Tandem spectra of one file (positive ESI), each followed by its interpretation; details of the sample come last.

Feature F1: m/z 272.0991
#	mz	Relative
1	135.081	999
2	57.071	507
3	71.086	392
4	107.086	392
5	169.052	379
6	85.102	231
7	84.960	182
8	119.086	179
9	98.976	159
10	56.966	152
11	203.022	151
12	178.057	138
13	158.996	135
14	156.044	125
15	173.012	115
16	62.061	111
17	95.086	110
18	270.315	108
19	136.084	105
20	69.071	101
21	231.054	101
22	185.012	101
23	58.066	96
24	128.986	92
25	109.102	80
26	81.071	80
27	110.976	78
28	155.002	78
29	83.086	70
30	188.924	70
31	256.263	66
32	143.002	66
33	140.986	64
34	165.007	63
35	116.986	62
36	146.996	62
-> Low-mass fragments fit 169.052 C9H5N4+, 119.086 C9H11+, 109.102 C8H13+, 107.086 C8H11+, 71.086 C5H11+, 69.071 C5H9+, 62.061 C2H8NO+, 58.066 C3H8N+, 57.071 C4H9+. tR 23.8 min.

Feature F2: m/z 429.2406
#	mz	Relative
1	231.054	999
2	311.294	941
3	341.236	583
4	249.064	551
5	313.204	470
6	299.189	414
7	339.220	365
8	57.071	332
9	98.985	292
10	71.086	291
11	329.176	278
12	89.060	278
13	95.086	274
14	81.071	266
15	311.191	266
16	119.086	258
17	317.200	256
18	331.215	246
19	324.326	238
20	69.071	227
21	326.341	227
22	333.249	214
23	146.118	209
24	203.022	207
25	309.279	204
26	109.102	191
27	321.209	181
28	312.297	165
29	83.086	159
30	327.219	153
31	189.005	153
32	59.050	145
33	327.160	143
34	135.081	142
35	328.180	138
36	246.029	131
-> Low-mass fragments fit 135.081 C9H11O+, 119.086 C9H11+, 109.102 C8H13+, 95.086 C7H11+, 89.060 C4H9O2+, 83.086 C6H11+, 81.071 C6H9+, 71.086 C5H11+, 69.071 C5H9+, 59.050 C3H7O+. Possible markers: 89.060 (polyethylene glycol unit). tR 23.8 min.

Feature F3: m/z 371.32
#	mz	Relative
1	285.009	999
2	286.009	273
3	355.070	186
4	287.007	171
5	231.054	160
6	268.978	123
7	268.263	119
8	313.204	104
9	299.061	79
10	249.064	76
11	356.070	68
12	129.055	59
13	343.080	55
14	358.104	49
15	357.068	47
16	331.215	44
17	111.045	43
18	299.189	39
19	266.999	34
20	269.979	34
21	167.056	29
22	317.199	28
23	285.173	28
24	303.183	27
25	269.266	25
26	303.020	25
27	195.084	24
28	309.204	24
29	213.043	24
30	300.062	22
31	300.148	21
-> Likely siloxane background ion. A better scan would help confirm this. (p = 0.93). tR 23.7 min.

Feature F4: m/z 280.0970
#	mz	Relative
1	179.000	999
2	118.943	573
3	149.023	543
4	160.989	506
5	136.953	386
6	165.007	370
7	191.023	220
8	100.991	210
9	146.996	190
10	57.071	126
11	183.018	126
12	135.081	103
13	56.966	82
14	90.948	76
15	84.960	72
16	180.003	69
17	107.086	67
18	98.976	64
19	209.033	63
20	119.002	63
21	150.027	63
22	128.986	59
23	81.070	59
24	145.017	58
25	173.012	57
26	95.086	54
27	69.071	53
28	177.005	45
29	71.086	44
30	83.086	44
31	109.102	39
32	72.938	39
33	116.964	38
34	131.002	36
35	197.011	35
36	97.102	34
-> Low-mass fragments fit 95.086 C7H11+, 81.070 C6H9+, 69.071 C5H9+, 57.071 C4H9+. tR 23.8 min.

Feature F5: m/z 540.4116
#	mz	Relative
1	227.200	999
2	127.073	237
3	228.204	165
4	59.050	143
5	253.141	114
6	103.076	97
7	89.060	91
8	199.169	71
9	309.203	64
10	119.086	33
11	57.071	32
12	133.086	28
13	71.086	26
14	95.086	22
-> Low-mass fragments fit 103.076 C5H11O2+, 89.060 C4H9O2+, 59.050 C3H7O+. tR 23.8 min.

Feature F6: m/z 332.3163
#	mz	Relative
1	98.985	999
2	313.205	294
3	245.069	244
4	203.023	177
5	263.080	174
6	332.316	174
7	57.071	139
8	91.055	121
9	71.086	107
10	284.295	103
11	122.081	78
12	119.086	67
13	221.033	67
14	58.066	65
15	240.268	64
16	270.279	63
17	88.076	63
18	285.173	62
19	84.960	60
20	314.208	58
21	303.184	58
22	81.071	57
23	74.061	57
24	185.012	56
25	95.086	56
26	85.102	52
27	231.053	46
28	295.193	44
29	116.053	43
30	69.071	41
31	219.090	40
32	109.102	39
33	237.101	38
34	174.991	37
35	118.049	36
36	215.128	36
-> Low-mass fragments fit 122.081 C4H12NO3+, 119.086 C9H11+, 95.086 C7H11+, 91.055 C7H7+, 88.076 C4H10NO+, 85.102 C6H13+, 81.071 C6H9+, 74.061 C3H8NO+, 71.086 C5H11+, 58.066 C3H8N+. tR 23.8 min.

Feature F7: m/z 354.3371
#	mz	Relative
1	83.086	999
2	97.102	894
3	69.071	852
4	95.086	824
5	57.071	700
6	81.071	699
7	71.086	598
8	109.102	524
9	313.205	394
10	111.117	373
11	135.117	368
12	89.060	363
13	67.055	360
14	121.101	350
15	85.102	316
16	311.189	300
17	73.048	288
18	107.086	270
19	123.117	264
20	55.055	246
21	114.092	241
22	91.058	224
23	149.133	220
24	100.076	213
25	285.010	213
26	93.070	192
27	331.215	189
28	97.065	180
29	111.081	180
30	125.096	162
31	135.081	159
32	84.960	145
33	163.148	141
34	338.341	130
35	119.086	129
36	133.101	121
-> Low-mass fragments fit 149.133 C11H17+, 135.117 C10H15+, 135.081 C9H11O+, 133.101 C10H13+, 125.096 C8H13O+, 123.117 C9H15+, 121.101 C9H13+, 119.086 C9H11+, 114.092 C6H12NO+, 111.117 C8H15+, 111.081 C7H11O+, 109.102 C8H13+, 107.086 C8H11+, 100.076 C5H10NO+, 97.102 C7H13+, 97.065 C6H9O+, 95.086 C7H11+, 93.070 C7H9+, 89.060 C4H9O2+, 85.102 C6H13+, 83.086 C6H11+, 81.071 C6H9+, 71.086 C5H11+, 69.071 C5H9+, 67.055 C5H7+, 57.071 C4H9+, 55.055 C4H7+. Possible markers: 89.060 (polyethylene glycol unit). tR 23.8 min.

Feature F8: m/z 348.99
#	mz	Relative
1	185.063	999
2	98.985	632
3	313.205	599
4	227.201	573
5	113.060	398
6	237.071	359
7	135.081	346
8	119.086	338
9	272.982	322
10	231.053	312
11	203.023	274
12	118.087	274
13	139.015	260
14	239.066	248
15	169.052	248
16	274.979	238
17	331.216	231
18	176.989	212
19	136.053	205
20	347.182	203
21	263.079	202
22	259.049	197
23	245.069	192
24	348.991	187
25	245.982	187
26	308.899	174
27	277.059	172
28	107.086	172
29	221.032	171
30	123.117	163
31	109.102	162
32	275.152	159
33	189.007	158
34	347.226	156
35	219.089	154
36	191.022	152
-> Low-mass fragments fit 135.081 C9H11O+, 123.117 C9H15+, 119.086 C9H11+, 118.087 C5H12NO2+, 113.060 C6H9O2+, 109.102 C8H13+, 107.086 C8H11+. tR 23.8 min.

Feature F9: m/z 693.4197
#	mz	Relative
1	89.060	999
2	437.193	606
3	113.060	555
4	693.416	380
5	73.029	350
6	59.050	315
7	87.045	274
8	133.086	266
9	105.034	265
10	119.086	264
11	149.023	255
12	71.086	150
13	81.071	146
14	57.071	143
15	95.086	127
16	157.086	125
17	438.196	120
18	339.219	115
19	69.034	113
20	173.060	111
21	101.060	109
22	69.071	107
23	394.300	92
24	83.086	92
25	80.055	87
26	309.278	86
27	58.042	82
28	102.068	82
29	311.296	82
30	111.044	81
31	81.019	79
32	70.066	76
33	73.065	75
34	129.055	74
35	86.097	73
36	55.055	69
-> Low-mass fragments fit 157.086 C8H13O3+, 133.086 C6H13O3+, 119.086 C9H11+, 113.060 C6H9O2+, 111.044 C6H7O2+, 101.060 C5H9O2+, 95.086 C7H11+, 89.060 C4H9O2+, 87.045 C4H7O2+, 86.097 C5H12N+, 83.086 C6H11+, 81.071 C6H9+, 73.065 C4H9O+, 73.029 C3H5O2+, 71.086 C5H11+, 70.066 C4H8N+, 69.071 C5H9+, 69.034 C4H5O+, 59.050 C3H7O+, 57.071 C4H9+. Possible markers: 133.086 (polyethylene glycol unit), 89.060 (polyethylene glycol unit). tR 23.8 min.

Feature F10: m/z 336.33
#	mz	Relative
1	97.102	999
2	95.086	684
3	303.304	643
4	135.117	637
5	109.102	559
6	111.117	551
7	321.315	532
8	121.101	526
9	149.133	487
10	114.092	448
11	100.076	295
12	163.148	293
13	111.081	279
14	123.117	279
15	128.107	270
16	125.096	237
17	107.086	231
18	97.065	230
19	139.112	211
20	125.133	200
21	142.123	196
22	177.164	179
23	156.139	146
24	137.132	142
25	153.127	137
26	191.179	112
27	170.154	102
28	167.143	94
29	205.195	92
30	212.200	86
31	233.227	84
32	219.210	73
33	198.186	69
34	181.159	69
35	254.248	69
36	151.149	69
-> Low-mass fragments fit 135.117 C10H15+, 128.107 C7H14NO+, 125.133 C9H17+, 125.096 C8H13O+, 123.117 C9H15+, 121.101 C9H13+, 114.092 C6H12NO+, 111.117 C8H15+, 111.081 C7H11O+, 109.102 C8H13+, 107.086 C8H11+, 100.076 C5H10NO+, 97.102 C7H13+, 97.065 C6H9O+, 95.086 C7H11+. tR 23.8 min.

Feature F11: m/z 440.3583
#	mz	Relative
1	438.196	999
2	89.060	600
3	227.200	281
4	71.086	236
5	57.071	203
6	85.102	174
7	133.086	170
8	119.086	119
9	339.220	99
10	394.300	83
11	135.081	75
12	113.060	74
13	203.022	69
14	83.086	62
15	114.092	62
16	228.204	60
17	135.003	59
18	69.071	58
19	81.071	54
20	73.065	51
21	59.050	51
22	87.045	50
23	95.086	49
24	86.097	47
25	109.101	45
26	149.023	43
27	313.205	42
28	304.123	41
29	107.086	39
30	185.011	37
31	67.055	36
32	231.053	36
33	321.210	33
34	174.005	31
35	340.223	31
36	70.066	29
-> Low-mass fragments fit 135.081 C9H11O+, 133.086 C6H13O3+, 119.086 C9H11+, 114.092 C6H12NO+, 113.060 C6H9O2+, 89.060 C4H9O2+, 85.102 C6H13+, 83.086 C6H11+, 81.071 C6H9+, 73.065 C4H9O+, 71.086 C5H11+, 69.071 C5H9+, 59.050 C3H7O+, 57.071 C4H9+. Possible markers: 133.086 (polyethylene glycol unit), 89.060 (polyethylene glycol unit). tR 23.8 min.

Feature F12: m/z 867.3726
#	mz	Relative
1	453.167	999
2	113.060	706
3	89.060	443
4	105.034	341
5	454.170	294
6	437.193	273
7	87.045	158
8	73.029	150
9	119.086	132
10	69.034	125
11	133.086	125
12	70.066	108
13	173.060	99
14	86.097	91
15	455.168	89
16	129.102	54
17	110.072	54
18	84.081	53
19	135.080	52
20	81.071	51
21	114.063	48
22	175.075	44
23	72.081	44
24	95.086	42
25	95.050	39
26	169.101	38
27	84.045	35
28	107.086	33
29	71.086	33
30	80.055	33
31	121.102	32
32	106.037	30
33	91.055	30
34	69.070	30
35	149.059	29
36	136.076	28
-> Low-mass fragments fit 133.086 C6H13O3+, 119.086 C9H11+, 113.060 C6H9O2+, 110.072 C5H8N3+, 89.060 C4H9O2+, 87.045 C4H7O2+, 86.097 C5H12N+, 84.081 C5H10N+, 81.071 C6H9+, 73.029 C3H5O2+, 70.066 C4H8N+, 69.034 C4H5O+. Possible markers: 89.060 (polyethylene glycol unit). tR 23.8 min.

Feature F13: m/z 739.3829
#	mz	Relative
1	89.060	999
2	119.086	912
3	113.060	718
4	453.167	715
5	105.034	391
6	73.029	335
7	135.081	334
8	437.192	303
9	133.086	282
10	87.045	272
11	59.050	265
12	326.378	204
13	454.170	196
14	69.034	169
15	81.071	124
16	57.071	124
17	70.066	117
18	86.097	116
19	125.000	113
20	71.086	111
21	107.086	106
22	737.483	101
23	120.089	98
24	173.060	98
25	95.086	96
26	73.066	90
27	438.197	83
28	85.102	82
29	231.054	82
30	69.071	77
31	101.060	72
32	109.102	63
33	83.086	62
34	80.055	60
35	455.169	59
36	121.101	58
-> Low-mass fragments fit 121.101 C9H13+, 119.086 C9H11+, 113.060 C6H9O2+, 109.102 C8H13+, 107.086 C8H11+, 101.060 C5H9O2+, 95.086 C7H11+, 89.060 C4H9O2+, 87.045 C4H7O2+, 86.097 C5H12N+, 85.102 C6H13+, 83.086 C6H11+, 81.071 C6H9+, 73.066 C4H9O+, 73.029 C3H5O2+, 71.086 C5H11+, 70.066 C4H8N+, 69.071 C5H9+, 69.034 C4H5O+, 59.050 C3H7O+, 57.071 C4H9+. Possible markers: 89.060 (polyethylene glycol unit). tR 23.7 min.

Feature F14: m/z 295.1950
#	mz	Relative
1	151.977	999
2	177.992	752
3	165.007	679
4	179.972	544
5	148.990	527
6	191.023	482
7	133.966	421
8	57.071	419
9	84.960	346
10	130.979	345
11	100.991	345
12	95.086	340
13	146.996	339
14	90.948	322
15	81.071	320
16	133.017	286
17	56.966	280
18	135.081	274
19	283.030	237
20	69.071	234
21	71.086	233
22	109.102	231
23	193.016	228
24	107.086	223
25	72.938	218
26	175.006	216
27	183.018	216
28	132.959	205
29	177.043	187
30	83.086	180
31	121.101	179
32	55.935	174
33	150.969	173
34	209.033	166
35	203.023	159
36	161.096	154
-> Low-mass fragments fit 121.101 C9H13+, 109.102 C8H13+, 107.086 C8H11+, 95.086 C7H11+, 83.086 C6H11+, 81.071 C6H9+, 71.086 C5H11+, 69.071 C5H9+. tR 23.8 min.

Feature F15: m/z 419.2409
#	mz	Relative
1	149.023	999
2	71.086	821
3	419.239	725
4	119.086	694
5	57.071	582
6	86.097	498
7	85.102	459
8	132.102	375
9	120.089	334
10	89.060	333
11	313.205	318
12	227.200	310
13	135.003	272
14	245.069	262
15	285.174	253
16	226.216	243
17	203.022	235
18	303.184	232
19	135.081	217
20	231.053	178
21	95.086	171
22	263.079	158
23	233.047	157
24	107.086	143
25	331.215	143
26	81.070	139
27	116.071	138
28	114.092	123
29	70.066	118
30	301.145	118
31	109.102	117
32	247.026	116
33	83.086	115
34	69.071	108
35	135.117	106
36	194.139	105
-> Low-mass fragments fit 135.117 C10H15+, 132.102 C6H14NO2+, 119.086 C9H11+, 116.071 C5H10NO2+, 114.092 C6H12NO+, 109.102 C8H13+, 107.086 C8H11+, 95.086 C7H11+, 89.060 C4H9O2+, 86.097 C5H12N+, 85.102 C6H13+, 83.086 C6H11+, 81.070 C6H9+, 71.086 C5H11+, 70.066 C4H8N+, 69.071 C5H9+, 57.071 C4H9+. Possible markers: 89.060 (polyethylene glycol unit), 86.097 (leucine or isoleucine immonium). tR 23.8 min.

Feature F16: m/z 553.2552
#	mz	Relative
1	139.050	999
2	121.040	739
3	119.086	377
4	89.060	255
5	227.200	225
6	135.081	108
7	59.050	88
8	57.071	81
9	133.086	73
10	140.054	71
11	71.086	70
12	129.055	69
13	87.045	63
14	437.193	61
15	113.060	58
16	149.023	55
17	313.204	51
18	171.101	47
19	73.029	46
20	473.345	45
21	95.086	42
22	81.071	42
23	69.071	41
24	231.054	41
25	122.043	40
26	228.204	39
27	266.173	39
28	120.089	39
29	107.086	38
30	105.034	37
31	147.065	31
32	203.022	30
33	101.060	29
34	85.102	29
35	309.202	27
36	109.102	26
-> Low-mass fragments fit 139.050 C6H7N2O2+, 133.086 C6H13O3+, 129.055 C6H9O3+, 119.086 C9H11+, 113.060 C6H9O2+, 89.060 C4H9O2+, 87.045 C4H7O2+, 71.086 C5H11+, 59.050 C3H7O+, 57.071 C4H9+. Possible markers: 89.060 (polyethylene glycol unit). tR 23.8 min.

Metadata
Organism or sample type: Theonella swinhoei
Instrument: Q Exactive
Preparation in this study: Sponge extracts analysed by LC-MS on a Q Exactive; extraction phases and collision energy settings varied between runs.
Title: Theonella swinhoei (white chemotype)
